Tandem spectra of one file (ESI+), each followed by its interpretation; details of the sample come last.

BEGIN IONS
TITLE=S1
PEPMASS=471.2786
70.067 38
84.045 6 C4H6NO+
86.096 9 C5H12N+
116.071 54 C5H10NO2+
120.080 72 C8H10N+
181.097 28 C9H13N2O2+
209.090 18
215.138 12
229.156 5 C11H21N2O3+
243.134 20 C11H19N2O4+
263.140 100 C14H19N2O3+
356.218 10 C17H30N3O5+
END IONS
Ion C22H39N4O7+, likely [M+H]+ of C22H38N4O7; structure open. Confidence 0.85. Observed at 12.4 min.

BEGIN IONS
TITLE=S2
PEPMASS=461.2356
231.075 3 C10H12N2NaO3+
249.086 14
263.141 2
302.147 7 C14H21N3NaO3+
330.132 3
346.211 2
348.155 44
364.224 5 C19H30N3O4+ (C2H4NNaO2 lost)
461.237 100 precursor
END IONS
Ion C21H34N4NaO6+, likely [M+Na]+ of C21H34N4O6; structure open. Confidence 0.86. Observed at 12.3 min.
Candidates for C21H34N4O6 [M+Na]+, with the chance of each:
- CCC(C)C(NC(=O)C(NC(=O)C1CCCN1C(=O)C1CCC(=O)N1)C(C)C)C(=O)O (in silico), p=6%
- CC(C)CC(NC(=O)C(NC(=O)C1CCCN1C(=O)C1CCC(=O)N1)C(C)C)C(=O)O (in silico), p=5%
- something else, p=89%

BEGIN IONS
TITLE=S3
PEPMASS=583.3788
70.066 21 C4H8N+
86.098 38
181.095 33
199.176 32
200.183 13
227.180 20 C17H23+
229.157 80 C14H19N3+•
295.182 13 C19H23N2O+
339.203 49 C16H27N4O4+
340.185 16
355.218 32 C13H31N4O7+
355.237 100 C19H33NO5+•
357.222 22
408.256 40
435.256 16 C17H35N6O7+
436.222 16 C22H32N2O7+•
436.260 18 C26H34N3O3+
436.277 16 C18H38N5O7+
END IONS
Tentative composition C28H51N6O7+. Confidence 0.68. Observed at 12.4 min.
Candidates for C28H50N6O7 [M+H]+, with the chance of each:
- CC(C)CC(N)C(=O)NC(CCC(N)=O)C(=O)NC(CC(C)C)C(=O)N1CCCC1C(=O)NC(CC(C)C)C(=O)O (in silico), p=4%
- CCC(C)C(NC(=O)C1CCCN1C(=O)C(NC(=O)C(CCC(N)=O)NC(=O)C(N)CC(C)C)C(C)CC)C(=O)O (in silico), p=3%
- CCC(C)C(N)C(=O)NC(C(=O)NC(CCC(N)=O)C(=O)NC(CC(C)C)C(=O)N1CCCC1C(=O)O)C(C)CC (in silico), p=3%
- something else, p=90%

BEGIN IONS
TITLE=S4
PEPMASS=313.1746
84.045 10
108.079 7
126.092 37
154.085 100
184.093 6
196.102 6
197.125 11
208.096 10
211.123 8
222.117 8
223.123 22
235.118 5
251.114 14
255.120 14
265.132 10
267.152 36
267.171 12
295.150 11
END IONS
The ion is C15H25N2O5+. This scan alone may not settle the call. Observed at 12.5 min.

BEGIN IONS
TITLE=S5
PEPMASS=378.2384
69.073 9
72.083 35
86.098 73 C5H12N+
120.081 14 C8H10N+
166.085 20
185.164 100 C10H21N2O+
213.156 21
213.170 13
265.157 12
279.162 5
END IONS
[M+H]+ of C20H31N3O4; a weak lead is Ile-Val-Phe, CCC(C)C(N)C(=O)NC(C(=O)NC(Cc1ccccc1)C(=O)O)C(C)C or something close to it. Confidence 0.53. Observed at 12.4 min.
Candidates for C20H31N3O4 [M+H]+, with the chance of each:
- Ile-Val-Phe, CCC(C)C(N)C(=O)NC(C(=O)NC(Cc1ccccc1)C(=O)O)C(C)C, p=33%
- Leu-Val-Phe, CC(C)CC(N)C(=O)NC(C(=O)NC(Cc1ccccc1)C(=O)O)C(C)C, p=4%
- Val-Ile-Phe, CCC(C)C(NC(=O)C(N)C(C)C)C(=O)NC(Cc1ccccc1)C(=O)O, p=3%
- something else, p=60%

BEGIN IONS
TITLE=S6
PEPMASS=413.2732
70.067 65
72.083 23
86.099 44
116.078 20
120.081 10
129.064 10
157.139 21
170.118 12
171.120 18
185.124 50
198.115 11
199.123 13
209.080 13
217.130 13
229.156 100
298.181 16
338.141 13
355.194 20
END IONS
Ion C20H37N4O5+, likely [M+H]+ of C20H36N4O5; structure open. Observed at 12.3 min.

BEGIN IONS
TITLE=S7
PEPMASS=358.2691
69.072 12
86.098 100 C5H12N+
199.180 46 C11H23N2O+
227.176 19 C12H23N2O2+
245.185 16 C12H25N2O3+
END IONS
Ion C18H36N3O4+, likely [M+H]+ of C18H35N3O4; structure open. Confidence 0.98. Observed at 12.4 min.
Candidates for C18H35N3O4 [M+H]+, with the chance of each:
- Leu-leu-leu, CC(C)CC(N)C(=O)NC(CC(C)C)C(=O)NC(CC(C)C)C(=O)O, p=15%
- Ile-Ile-Ile, CCC(C)C(N)C(=O)NC(C(=O)NC(C(=O)O)C(C)CC)C(C)CC, p=4%
- something else, p=81%

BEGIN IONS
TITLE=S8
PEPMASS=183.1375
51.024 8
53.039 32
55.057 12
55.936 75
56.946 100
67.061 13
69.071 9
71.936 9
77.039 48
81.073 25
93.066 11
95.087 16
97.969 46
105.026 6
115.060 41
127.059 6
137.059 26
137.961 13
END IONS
Ion C11H19O2+, likely [M+H]+ of C11H18O2; structure open. Some main peaks are unassigned, so the spectrum may be mixed. Observed at 12.4 min.

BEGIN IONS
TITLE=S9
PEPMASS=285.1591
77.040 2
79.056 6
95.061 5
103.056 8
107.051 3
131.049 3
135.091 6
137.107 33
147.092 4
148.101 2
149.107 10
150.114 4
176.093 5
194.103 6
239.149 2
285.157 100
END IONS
Formula candidates: C17H21N2O2+ (score 0.74, explains 51%). The first would be C17H20N2O2 as [M+H]+. Under C17H21N2O2+: main product ions: 149.107 C9H13N2+, 147.092 C9H11N2+, 137.107 C8H13N2+, 135.091 C8H11N2+, 131.049 C9H7O+, 95.061 C5H7N2+. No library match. Observed at 12.4 min.

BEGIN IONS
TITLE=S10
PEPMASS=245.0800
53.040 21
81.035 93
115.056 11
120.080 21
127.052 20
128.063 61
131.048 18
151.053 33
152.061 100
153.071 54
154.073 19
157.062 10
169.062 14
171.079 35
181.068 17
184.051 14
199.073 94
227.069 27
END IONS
Small ions: 81.035 C5H5O+. No confident formula. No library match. Observed at 12.4 min.

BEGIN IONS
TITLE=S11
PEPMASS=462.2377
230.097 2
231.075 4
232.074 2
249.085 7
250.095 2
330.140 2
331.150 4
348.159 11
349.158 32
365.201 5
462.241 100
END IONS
Tentative composition C21H34N4NaO6+. What was isolated is the M+1 isotope of that ion. Observed at 12.3 min.

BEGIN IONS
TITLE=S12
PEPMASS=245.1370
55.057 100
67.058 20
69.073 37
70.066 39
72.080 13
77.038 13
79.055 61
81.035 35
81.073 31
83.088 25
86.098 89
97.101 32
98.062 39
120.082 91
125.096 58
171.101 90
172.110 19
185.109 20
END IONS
Small ions: 120.082 C8H10N+, 97.101 C7H13+, 79.055 C6H7+, 77.038 C6H5+, 72.080 C4H10N+. No confident formula. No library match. Observed at 12.5 min.

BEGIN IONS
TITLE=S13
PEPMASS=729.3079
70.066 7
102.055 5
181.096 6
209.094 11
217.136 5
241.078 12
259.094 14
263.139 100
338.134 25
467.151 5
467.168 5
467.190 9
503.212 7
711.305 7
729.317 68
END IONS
Small ions: 102.055 C4H8NO2+, 70.066 C4H8N+. No confident formula. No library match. Observed at 12.3 min.

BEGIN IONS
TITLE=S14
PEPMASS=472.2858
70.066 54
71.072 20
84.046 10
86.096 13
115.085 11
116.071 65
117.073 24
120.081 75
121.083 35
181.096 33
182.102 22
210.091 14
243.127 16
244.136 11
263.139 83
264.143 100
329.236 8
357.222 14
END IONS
Tentative composition C22H39N4O7+. What was isolated is the M+1 isotope of that ion. Confidence 0.62. Observed at 12.4 min.

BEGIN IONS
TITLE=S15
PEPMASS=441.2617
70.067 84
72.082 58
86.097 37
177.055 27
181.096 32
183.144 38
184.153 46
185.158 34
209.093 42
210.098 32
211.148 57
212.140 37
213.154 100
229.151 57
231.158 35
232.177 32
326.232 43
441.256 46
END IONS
Small ions: 86.097 C5H12N+. No confident formula. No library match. Observed at 12.3 min.

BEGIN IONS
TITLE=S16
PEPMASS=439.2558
55.058 5
70.067 64
72.083 51
84.046 12
86.098 22
116.072 13 C5H10NO2+
132.102 7 C6H14NO2+
181.097 63 C9H13N2O2+
183.149 100 C10H19N2O+
209.091 37 C10H13N2O3+
211.145 84 C11H19N2O2+
229.155 37 C11H21N2O3+
231.170 50 C11H23N2O3+
280.166 20 C14H22N3O3+
308.159 6
324.228 50 C17H30N3O3+
326.209 6 C16H28N3O4+
393.249 8 C20H33N4O4+ (CH2O2 lost)
END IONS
Ion C21H35N4O6+, likely [M+H]+ of C21H34N4O6; structure open. This scan alone may not settle the call. Confidence 0.79. Observed at 12.3 min.

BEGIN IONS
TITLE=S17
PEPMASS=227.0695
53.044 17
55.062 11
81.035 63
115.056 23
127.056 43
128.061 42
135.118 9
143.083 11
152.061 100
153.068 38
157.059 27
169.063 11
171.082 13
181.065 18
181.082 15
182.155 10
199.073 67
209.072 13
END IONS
Tentative composition C14H11O3+. This scan alone may not settle the call. Observed at 12.4 min.

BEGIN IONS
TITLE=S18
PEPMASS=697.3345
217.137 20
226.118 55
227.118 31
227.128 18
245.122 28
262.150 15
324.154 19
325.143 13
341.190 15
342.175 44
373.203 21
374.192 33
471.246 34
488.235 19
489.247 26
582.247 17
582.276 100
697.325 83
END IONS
Ion C34H46N7O9+, likely [M+H]+ of C34H45N7O9; structure open. What was isolated is the M+1 isotope of that ion. Confidence 0.74. Observed at 12.4 min.

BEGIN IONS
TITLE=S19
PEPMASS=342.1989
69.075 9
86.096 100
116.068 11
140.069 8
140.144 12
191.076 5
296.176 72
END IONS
Small ions: 140.144 C9H18N+, 86.096 C5H12N+. No confident formula. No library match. Observed at 12.3 min.

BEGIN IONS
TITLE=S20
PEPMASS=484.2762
69.072 7
72.083 7
84.046 23
86.098 90
129.066 47 C5H9N2O2+
195.075 16
197.129 10 C10H17N2O2+
212.104 26 C9H14N3O3+
223.072 11 C10H11N2O4+
229.155 10 C11H21N2O3+
231.173 8
240.099 100 C10H14N3O4+
245.188 58 C12H25N2O3+
308.158 13
325.187 73 C15H25N4O4+
353.184 88
439.254 7 C21H35N4O6+ (CH3NO lost)
466.271 8
END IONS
Ion C22H38N5O7+, likely [M+H]+ of C22H37N5O7; structure open. Confidence 0.83. Observed at 12.3 min.
Candidates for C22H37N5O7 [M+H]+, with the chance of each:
- CCC(C)C(NC(=O)C(NC(=O)C(CCC(N)=O)NC(=O)C1CCC(=O)N1)C(C)CC)C(=O)O (in silico), p=6%
- CCC(C)C(NC(=O)C(CCC(N)=O)NC(=O)C1CCC(=O)N1)C(=O)NC(CC(C)C)C(=O)O (in silico), p=4%
- something else, p=90%

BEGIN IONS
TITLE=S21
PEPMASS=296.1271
167.073 48 C12H9N+•
168.080 17
196.075 100 C13H10NO+
296.129 48 precursor
END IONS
Tentative composition C18H18NO3+. Confidence 0.68. Observed at 12.3 min.

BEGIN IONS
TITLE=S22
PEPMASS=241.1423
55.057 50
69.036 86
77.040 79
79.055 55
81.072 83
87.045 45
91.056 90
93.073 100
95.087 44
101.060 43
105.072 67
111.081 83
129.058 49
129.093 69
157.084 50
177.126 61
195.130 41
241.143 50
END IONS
Tentative composition C13H21O4+. This scan alone may not settle the call. Some main peaks are unassigned, so the spectrum may be mixed. Observed at 12.4 min.

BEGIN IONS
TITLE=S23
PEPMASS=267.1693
69.072 11
70.068 30
74.060 15 C3H8NO+
97.066 4 C6H9O+
122.098 9
124.114 6
142.123 100 C8H16NO+
166.118 4
239.175 8 C13H23N2O2+ (CO lost)
END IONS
Ion C14H23N2O3+, likely [M+H]+ of C14H22N2O3; structure open. This scan alone may not settle the call. Confidence 0.77. Observed at 12.3 min.

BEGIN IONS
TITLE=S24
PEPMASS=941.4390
263.139 100 C14H19N2O3+
471.223 61
941.443 29 precursor
END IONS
Tentative composition C48H61N8O12+. Confidence 0.90. Observed at 12.3 min.

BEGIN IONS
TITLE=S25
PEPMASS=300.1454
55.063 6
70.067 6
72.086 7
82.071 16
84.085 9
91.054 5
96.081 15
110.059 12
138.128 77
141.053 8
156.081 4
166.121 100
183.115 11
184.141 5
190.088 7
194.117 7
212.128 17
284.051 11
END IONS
Small ions: 138.128 C9H16N+, 96.081 C6H10N+. No confident formula. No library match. Observed at 12.4 min.

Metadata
Source given for the study: vinegar
Mass spectrometer: Agilent 5977B,  TripleTOF5600
Sample metadata: material: commercial vinegar
Project: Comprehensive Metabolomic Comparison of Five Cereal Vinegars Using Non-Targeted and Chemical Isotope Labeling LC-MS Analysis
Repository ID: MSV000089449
